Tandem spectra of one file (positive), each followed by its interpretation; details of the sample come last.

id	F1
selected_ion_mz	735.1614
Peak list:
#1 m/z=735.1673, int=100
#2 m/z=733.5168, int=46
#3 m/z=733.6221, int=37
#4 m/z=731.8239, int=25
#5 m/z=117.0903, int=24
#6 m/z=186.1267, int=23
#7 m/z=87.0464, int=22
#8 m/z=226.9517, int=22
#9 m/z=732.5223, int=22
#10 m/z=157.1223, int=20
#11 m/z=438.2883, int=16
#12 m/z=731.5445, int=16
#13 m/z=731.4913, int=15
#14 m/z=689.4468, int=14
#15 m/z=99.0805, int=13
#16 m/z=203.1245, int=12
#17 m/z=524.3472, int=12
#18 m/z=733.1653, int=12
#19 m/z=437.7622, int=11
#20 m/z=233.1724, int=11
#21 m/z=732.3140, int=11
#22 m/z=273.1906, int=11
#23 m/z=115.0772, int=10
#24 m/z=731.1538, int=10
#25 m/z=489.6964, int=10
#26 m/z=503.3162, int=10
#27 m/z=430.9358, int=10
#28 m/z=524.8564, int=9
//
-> By mass alone: 157.1223 C9H17O2+, 99.0805 C6H11O+. Observed at 659 s.

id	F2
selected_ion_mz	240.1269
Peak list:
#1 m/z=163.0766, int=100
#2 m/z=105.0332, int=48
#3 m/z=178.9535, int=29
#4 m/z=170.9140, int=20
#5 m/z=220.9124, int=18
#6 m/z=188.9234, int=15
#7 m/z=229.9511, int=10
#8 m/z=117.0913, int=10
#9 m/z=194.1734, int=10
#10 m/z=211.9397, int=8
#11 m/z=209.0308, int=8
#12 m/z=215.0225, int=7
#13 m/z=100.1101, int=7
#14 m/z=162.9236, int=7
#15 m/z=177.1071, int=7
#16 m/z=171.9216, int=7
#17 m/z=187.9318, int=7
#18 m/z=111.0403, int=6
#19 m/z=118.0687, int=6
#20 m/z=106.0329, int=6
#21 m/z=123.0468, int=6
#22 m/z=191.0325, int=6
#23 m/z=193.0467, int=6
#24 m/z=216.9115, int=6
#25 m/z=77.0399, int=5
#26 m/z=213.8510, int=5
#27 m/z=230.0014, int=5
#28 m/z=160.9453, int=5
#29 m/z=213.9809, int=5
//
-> By mass alone: 117.0913 C6H13O2+. Observed at 695 s.

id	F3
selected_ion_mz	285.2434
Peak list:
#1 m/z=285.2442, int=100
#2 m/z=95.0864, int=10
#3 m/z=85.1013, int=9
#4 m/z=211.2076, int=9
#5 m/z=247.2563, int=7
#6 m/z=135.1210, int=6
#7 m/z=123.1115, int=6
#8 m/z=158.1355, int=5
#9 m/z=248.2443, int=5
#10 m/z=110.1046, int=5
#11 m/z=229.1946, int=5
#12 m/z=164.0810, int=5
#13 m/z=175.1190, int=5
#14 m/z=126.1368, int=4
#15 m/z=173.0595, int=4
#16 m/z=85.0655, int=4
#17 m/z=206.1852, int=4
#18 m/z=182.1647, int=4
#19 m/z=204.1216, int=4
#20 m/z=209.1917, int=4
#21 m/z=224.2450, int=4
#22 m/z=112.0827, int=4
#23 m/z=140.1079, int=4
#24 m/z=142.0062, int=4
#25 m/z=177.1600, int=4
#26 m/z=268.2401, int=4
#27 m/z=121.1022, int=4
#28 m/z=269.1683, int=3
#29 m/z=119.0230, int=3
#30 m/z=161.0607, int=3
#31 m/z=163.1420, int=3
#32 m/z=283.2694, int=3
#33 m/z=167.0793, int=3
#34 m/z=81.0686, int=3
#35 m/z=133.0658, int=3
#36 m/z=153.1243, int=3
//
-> By mass alone: 85.1013 C6H13+. Observed at 379 s.

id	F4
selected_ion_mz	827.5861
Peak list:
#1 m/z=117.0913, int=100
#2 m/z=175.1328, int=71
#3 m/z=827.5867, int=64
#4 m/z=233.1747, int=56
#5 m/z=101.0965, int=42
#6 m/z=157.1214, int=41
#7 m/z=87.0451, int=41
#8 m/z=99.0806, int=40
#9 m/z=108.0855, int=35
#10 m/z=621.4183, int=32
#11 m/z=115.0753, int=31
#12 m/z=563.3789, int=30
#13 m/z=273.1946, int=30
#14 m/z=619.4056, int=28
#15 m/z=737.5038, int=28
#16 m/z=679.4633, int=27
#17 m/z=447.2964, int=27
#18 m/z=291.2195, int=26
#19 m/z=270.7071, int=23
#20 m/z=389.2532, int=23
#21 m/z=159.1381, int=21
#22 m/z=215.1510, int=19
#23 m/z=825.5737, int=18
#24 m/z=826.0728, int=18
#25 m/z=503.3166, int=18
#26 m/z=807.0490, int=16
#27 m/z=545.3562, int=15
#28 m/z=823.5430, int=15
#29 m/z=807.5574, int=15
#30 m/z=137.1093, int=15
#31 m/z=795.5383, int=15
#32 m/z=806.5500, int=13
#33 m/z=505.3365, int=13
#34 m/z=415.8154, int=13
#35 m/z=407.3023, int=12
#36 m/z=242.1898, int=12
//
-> By mass alone: 159.1381 C9H19O2+, 117.0913 C6H13O2+, 115.0753 C6H11O2+, 101.0965 C6H13O+, 99.0806 C6H11O+. Observed at 539 s.

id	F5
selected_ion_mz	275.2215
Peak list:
#1 m/z=183.1737, int=100, label=C12H23O+
#2 m/z=257.2120, int=77, label=C15H29O3+
#3 m/z=85.1015, int=30, label=C6H13+
#4 m/z=184.1783, int=28
#5 m/z=109.1014, int=25, label=C8H13+
#6 m/z=95.0862, int=17, label=C7H11+
#7 m/z=201.1833, int=11
#8 m/z=258.2153, int=11
#9 m/z=83.0835, int=8
#10 m/z=105.0721, int=8
#11 m/z=166.1694, int=7
#12 m/z=123.1171, int=6, label=C9H15+
#13 m/z=257.1378, int=5
#14 m/z=98.1029, int=5
#15 m/z=87.9621, int=5
#16 m/z=194.1990, int=5
#17 m/z=149.0009, int=5
#18 m/z=99.1179, int=4
#19 m/z=169.1275, int=4
#20 m/z=141.0543, int=4
#21 m/z=263.1722, int=4
#22 m/z=85.0638, int=4
#23 m/z=165.1625, int=4
#24 m/z=141.0961, int=4
#25 m/z=161.0972, int=4
#26 m/z=109.0626, int=4
#27 m/z=139.1084, int=4
#28 m/z=130.0965, int=3
#29 m/z=263.0772, int=3
#30 m/z=161.0677, int=3
#31 m/z=163.1389, int=3
#32 m/z=175.1003, int=3
#33 m/z=252.0529, int=3
#34 m/z=97.0993, int=3
#35 m/z=228.1918, int=3
#36 m/z=158.1394, int=3
//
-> Likely the lipid MG 12:0 (C15H30O4, [M+H]+). Observed at 336 s.

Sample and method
Sample origin: Homo sapiens
MS platform: maXis
Sample metadata: material: feces
Study: Danone fermentation study
Tags: fecal, fermentation, fermented foods
